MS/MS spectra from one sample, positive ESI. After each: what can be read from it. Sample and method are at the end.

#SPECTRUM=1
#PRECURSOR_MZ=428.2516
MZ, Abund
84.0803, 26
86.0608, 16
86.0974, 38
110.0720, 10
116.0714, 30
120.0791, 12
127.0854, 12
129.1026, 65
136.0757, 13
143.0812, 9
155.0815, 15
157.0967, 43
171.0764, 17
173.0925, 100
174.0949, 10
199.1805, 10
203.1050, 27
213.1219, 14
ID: Ion C19H34N5O6+, likely [M+H]+ of C19H33N5O6; structure open. (p = 0.78). Eluted at 143 s.
Structure candidates for C19H33N5O6 [M+H]+, most likely first: CC(C)C(NC(=O)CN)C(=O)NC(C(=O)NCC(=O)N1CCCC1C(=O)O)C(C)C (in silico), p=0.10; none of these, p=0.90
Assigned peaks: 84.0803 = C5H10N+; 86.0608 = C4H8NO+; 110.0720 = C5H8N3+; 116.0714 = C5H10NO2+; 129.1026 = C6H13N2O+; 136.0757 = C8H10NO+; 143.0812 = C6H11N2O2+; 155.0815 = C7H11N2O2+; 157.0967 = C7H13N2O2+; 171.0764 = C7H11N2O3+; 173.0925 = C7H13N2O3+; 199.1805 = C11H23N2O+; 203.1050 = C11H13N3O+•; 213.1219 = C8H15N5O2+•

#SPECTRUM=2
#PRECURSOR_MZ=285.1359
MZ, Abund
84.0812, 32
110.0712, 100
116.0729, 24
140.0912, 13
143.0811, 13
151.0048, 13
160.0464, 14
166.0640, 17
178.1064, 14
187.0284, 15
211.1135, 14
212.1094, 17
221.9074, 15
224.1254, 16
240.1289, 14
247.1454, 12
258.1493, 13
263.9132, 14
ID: Ion formula probably C15H17N4O2+. A better scan would help confirm this. Much of the strong signal is not assigned to this ion. Eluted at 110 s.

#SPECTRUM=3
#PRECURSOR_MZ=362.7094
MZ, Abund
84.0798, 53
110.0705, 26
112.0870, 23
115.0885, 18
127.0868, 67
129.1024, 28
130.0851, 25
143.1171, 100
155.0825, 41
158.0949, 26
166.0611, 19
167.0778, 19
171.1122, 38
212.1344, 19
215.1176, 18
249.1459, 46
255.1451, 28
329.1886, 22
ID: By mass alone: 129.1024 C6H13N2O+, 127.0868 C6H11N2O+, 110.0705 C5H8N3+, 84.0798 C5H10N+. No formula scored well. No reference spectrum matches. Eluted at 133 s.

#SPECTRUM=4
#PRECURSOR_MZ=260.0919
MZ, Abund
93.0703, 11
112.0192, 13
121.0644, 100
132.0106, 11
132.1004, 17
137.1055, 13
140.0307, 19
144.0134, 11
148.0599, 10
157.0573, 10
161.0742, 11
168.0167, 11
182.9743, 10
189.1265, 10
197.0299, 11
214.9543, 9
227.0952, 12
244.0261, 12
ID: Ion formula probably C14H14NO4+. Eluted at 113 s.

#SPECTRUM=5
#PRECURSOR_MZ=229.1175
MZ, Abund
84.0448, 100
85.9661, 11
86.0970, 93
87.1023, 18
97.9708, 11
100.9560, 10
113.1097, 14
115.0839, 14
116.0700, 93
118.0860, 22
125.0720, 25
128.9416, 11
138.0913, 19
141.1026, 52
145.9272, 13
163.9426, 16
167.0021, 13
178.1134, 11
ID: Ion C10H17N2O4+, likely [M+H]+ of C10H16N2O4; structure open. Likely class: Carboxylic acids and derivatives. A better scan would help confirm this. (p = 0.73). Eluted at 128 s.
Assigned peaks: 84.0448 = C4H6NO+; 86.0970 = C5H12N+; 116.0700 = C5H10NO2+; 118.0860 = C5H12NO2+; 138.0913 = C8H12NO+ (C2H5NO3 lost); 141.1026 = C7H13N2O+ (C3H4O3 lost)

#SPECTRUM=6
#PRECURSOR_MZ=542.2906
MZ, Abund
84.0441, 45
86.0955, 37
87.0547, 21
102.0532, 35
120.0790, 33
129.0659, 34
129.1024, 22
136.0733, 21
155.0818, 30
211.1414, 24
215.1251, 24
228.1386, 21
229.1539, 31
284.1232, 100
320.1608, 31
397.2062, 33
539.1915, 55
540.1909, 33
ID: By mass alone: 129.1024 C6H13N2O+, 129.0659 C5H9N2O2+, 87.0547 C3H7N2O+, 86.0955 C5H12N+, 84.0441 C4H6NO+. No formula scored well. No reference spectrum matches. Eluted at 156 s.

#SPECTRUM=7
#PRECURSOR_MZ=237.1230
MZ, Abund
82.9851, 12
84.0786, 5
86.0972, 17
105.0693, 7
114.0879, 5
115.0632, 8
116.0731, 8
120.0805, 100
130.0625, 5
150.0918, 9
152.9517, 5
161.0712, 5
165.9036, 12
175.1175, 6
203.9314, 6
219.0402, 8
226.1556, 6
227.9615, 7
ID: Ion C12H17N2O3+, likely [M+H]+ of C12H16N2O3; structure open. (p = 0.77). Eluted at 114 s.
Assigned peaks: 86.0972 = C5H12N+; 105.0693 = C8H9+; 120.0805 = C8H10N+; 150.0918 = C9H12NO+ (C3H5NO2 lost); 161.0712 = C9H9N2O+ (C3H8O2 lost)

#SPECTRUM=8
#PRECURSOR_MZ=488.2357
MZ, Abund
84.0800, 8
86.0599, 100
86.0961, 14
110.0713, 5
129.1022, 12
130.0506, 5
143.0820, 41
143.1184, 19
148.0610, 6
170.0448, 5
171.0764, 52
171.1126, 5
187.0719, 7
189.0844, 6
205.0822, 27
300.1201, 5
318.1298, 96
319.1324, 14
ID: Tentatively CC(C)CC(NC(=O)CN)C(=O)N1CC(O)CC1C(=O)NCC(=O)NC(CCC(=O)O)C(=O)O or a related isomer (C20H33N5O9, [M+H]+). (p = 0.52). Eluted at 137 s.
Structure candidates for C20H33N5O9 [M+H]+, most likely first: CC(C)CC(NC(=O)CN)C(=O)N1CC(O)CC1C(=O)NCC(=O)NC(CCC(=O)O)C(=O)O, p=0.41; CCC(C)C(NC(=O)CN)C(=O)N1CC(O)CC1C(=O)NCC(=O)NC(CCC(=O)O)C(=O)O (in silico), p=0.04; none of these, p=0.55
Assigned peaks: 84.0800 = C5H10N+; 86.0599 = C4H8NO+; 86.0961 = C5H12N+; 110.0713 = C5H8N3+; 129.1022 = C6H13N2O+; 130.0506 = C5H8NO3+; 143.0820 = C6H11N2O2+; 143.1184 = C7H15N2O+; 170.0448 = C7H8NO4+; 171.0764 = C7H11N2O3+; 171.1126 = C8H15N2O2+; 187.0719 = C7H11N2O4+; 205.0822 = C7H13N2O5+; 318.1298 = C12H20N3O7+

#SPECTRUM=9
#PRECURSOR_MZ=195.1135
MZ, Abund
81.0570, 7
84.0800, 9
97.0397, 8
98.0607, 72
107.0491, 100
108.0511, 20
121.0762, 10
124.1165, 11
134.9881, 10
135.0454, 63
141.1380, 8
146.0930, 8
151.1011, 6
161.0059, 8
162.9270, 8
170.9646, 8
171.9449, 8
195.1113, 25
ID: Ion formula probably C10H15N2O2+. (p = 0.55). Eluted at 130 s.
Assigned peaks: 84.0800 = C5H10N+; 97.0397 = C4H5N2O+ (C6H10O lost); 98.0607 = C5H8NO+ (C5H7NO lost); 107.0491 = C7H7O+ (C3H8N2O lost); 121.0762 = C7H9N2+ (C3H6O2 lost); 195.1113 = C10H15N2O2+ (precursor)

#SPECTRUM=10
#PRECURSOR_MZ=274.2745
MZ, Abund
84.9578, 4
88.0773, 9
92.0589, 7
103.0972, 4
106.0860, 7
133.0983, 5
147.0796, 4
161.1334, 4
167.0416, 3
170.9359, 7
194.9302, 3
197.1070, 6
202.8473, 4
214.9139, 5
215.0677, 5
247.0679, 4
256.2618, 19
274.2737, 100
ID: Ion formula probably C16H36NO2+. Eluted at 261 s.

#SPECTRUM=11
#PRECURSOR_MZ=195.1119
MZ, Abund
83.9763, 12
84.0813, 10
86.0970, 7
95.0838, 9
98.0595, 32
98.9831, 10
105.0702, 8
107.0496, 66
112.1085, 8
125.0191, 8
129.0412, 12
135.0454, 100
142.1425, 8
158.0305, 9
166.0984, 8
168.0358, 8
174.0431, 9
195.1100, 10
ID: The ion is C10H15N2O2+. A better scan would help confirm this. Eluted at 128 s.

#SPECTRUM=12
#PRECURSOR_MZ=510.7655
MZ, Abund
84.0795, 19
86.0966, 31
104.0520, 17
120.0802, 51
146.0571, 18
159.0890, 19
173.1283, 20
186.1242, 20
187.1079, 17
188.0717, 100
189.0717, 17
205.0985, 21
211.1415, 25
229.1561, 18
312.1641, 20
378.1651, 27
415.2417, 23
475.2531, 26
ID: By mass alone: 120.0802 C8H10N+, 86.0966 C5H12N+. No formula scored well. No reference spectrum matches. Eluted at 161 s.

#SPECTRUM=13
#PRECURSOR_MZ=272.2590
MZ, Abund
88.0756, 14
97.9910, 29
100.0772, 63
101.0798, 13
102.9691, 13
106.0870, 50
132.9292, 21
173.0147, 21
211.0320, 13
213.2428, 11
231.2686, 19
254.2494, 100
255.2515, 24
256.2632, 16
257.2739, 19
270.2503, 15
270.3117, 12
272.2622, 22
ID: Ion formula probably C16H34NO2+. Much of the strong signal is not assigned to this ion. Eluted at 272 s.

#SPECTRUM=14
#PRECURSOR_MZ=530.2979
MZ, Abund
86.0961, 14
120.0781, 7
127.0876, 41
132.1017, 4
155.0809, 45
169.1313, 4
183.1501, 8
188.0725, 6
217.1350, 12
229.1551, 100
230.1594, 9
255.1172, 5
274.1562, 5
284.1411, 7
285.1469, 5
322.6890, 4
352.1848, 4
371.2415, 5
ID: Ion formula probably C27H40N5O6+. (p = 0.63). Eluted at 170 s.
Structure candidates for C27H39N5O6 [M+H]+, most likely first: CCC(C)C(NC(=O)C1CCCN1C(=O)C(Cc1ccccc1)NC(=O)C1CCCN1C(=O)CN)C(=O)O, p=0.07; CC(C)CC(NC(=O)C1CCCN1C(=O)C(Cc1ccccc1)NC(=O)C1CCCN1C(=O)CN)C(=O)O, p=0.04; CCC(C)C(NC(=O)C1CCCN1C(=O)CNC(=O)C1CCCN1C(=O)C(N)Cc1ccccc1)C(=O)O, p=0.04; none of these, p=0.85
Assigned peaks: 86.0961 = C5H12N+; 132.1017 = C6H14NO2+; 155.0809 = C7H11N2O2+; 183.1501 = C10H19N2O+; 229.1551 = C11H21N2O3+; 255.1172 = C20H15+; 352.1848 = C17H26N3O5+

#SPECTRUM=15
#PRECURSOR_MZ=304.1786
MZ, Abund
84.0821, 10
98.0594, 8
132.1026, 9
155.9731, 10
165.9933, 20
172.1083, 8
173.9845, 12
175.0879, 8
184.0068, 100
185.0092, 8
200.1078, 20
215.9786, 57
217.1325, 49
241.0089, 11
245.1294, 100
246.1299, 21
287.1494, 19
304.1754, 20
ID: Ion C15H22N5O2+, likely [M+H]+ of C15H21N5O2; structure open. Much of the strong signal is not assigned to this ion. Eluted at 119 s.

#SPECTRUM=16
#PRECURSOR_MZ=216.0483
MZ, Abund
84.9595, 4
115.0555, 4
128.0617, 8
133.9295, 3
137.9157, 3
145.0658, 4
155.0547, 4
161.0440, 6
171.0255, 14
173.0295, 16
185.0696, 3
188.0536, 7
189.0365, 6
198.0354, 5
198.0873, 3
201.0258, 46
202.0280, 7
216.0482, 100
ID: The ion is C12H10NOS+. A better scan would help confirm this. Eluted at 260 s.

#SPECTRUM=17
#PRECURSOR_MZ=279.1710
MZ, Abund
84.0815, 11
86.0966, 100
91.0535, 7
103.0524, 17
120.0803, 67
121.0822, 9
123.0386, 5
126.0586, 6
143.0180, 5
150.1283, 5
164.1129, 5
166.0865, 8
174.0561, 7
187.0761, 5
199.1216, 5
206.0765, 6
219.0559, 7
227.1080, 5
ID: Tentatively H-Leu-Phe-OH, CC(C)CC(N)C(=O)NC(Cc1ccccc1)C(=O)O or a related isomer (C15H22N2O3, [M+H]+). Likely class: Carboxylic acids and derivatives. (p = 0.58). Eluted at 153 s.
Structure candidates for C15H22N2O3 [M+H]+, most likely first: H-Leu-Phe-OH, CC(C)CC(N)C(=O)NC(Cc1ccccc1)C(=O)O, p=0.34; H-Ile-Phe, CCC(C)C(N)C(=O)NC(Cc1ccccc1)C(=O)O, p=0.06; none of these, p=0.60
Assigned peaks: 84.0815 = C5H10N+; 86.0966 = C5H12N+; 91.0535 = C7H7+; 120.0803 = C8H10N+; 150.1283 = C10H16N+; 166.0865 = C9H12NO2+; 187.0761 = C12H11O2+ (C3H12N2O lost)

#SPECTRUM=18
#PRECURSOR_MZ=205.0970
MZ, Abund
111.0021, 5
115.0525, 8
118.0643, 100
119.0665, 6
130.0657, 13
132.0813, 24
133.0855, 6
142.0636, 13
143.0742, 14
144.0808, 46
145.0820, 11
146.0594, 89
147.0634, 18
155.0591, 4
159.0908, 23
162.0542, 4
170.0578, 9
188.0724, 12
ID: [M+H]+ of C11H12N2O2; best candidate, uncertain: Tryptophan, NC(Cc1c[nH]c2ccccc12)C(=O)O. Likely class: Indoles and derivatives. (p = 0.70). Eluted at 116 s.
Structure candidates for C11H12N2O2 [M+H]+, most likely first: Tryptophan, NC(Cc1c[nH]c2ccccc12)C(=O)O, p=0.70; none of these, p=0.30
Assigned peaks: 118.0643 = C8H8N+ (C3H5NO2 lost); 130.0657 = C9H8N+ (C2H5NO2 lost); 132.0813 = C9H10N+ (C2H3NO2 lost); 144.0808 = C10H10N+ (CH3NO2 lost); 146.0594 = C9H8NO+ (C2H5NO lost); 159.0908 = C10H11N2+ (CH2O2 lost); 162.0542 = C9H8NO2+ (C2H5N lost)

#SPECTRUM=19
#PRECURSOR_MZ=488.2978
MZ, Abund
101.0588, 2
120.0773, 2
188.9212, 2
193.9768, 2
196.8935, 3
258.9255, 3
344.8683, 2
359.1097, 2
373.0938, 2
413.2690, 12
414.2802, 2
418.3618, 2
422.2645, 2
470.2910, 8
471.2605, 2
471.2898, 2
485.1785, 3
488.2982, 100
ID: Tentatively glycocholic acid, CC(CCC(=O)NCC(=O)O)C1CCC2C3C(O)CC4CC(O)CCC4(C)C3CC(O)C12C or a related isomer (C26H43NO6, [M+Na]+). Eluted at 253 s.

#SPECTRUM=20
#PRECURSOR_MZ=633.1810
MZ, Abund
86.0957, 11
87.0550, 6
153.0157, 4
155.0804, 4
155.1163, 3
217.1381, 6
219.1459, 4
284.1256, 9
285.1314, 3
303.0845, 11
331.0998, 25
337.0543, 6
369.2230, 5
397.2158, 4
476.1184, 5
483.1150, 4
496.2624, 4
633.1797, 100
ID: By mass alone: 87.0550 C3H7N2O+, 86.0957 C5H12N+. No formula scored well. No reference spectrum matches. Eluted at 171 s.

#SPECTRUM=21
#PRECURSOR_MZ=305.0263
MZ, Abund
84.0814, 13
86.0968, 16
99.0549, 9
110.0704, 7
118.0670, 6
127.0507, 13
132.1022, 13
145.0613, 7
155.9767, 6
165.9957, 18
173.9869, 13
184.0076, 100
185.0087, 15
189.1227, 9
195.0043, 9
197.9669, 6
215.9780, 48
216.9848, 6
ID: Ion C10H13N2O5S2+, likely [M+H]+ of C10H12N2O5S2; structure open. Eluted at 112 s.

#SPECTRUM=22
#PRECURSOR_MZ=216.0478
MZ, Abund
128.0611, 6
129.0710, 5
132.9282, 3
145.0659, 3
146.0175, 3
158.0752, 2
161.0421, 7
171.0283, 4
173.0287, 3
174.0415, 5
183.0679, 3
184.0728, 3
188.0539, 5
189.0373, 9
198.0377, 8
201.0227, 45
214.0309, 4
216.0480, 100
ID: The ion is C12H10NOS+. A better scan would help confirm this. Eluted at 261 s.

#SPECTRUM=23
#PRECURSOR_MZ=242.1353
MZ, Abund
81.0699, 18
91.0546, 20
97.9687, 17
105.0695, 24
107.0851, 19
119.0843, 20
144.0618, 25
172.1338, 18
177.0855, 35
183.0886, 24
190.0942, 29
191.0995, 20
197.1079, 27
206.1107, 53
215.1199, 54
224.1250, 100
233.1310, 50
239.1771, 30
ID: Losses from the precursor: H2O to 224.1250. By mass alone: 172.1338 C9H18NO2+. No formula scored well. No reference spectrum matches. Eluted at 290 s.

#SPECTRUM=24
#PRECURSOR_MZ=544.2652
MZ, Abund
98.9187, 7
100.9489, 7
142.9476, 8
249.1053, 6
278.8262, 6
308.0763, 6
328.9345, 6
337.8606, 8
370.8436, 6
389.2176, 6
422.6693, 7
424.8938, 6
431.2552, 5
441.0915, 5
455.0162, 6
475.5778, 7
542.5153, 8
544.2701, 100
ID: Ion formula probably C31H39NNaO6+. A better scan would help confirm this. Eluted at 284 s.

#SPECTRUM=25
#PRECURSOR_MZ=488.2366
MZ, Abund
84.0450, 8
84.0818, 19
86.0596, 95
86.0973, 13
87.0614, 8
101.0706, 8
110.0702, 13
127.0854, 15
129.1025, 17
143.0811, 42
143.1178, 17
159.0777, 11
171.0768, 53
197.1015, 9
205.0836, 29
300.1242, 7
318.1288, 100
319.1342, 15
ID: Ion C20H34N5O9+, likely [M+H]+ of C20H33N5O9; structure open. (p = 0.74). Eluted at 135 s.
Structure candidates for C20H33N5O9 [M+H]+, most likely first: CC(C)CC(NC(=O)CN)C(=O)N1CC(O)CC1C(=O)NCC(=O)NC(CCC(=O)O)C(=O)O, p=0.25; CCC(C)C(NC(=O)CN)C(=O)N1CC(O)CC1C(=O)NCC(=O)NC(CCC(=O)O)C(=O)O (in silico), p=0.03; none of these, p=0.72
Assigned peaks: 84.0450 = C4H6NO+; 86.0596 = C4H8NO+; 86.0973 = C5H12N+; 101.0706 = C4H9N2O+; 129.1025 = C6H13N2O+; 143.0811 = C6H11N2O2+; 143.1178 = C7H15N2O+; 171.0768 = C7H11N2O3+; 197.1015 = C7H17O6+; 205.0836 = C10H11N3O2+•; 300.1242 = C17H18NO4+; 318.1288 = C12H20N3O7+

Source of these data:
Instrument: maXis
Run details: run type: medium control; strain: Bacteroides salyersiae CL02T12C01; extract: methanol; method: polar C18 reverse phase, positive ESI, maXis Q-ToF; time: 72 h anaerobic incubation; medium: fecal culture medium with bile salts
Dataset: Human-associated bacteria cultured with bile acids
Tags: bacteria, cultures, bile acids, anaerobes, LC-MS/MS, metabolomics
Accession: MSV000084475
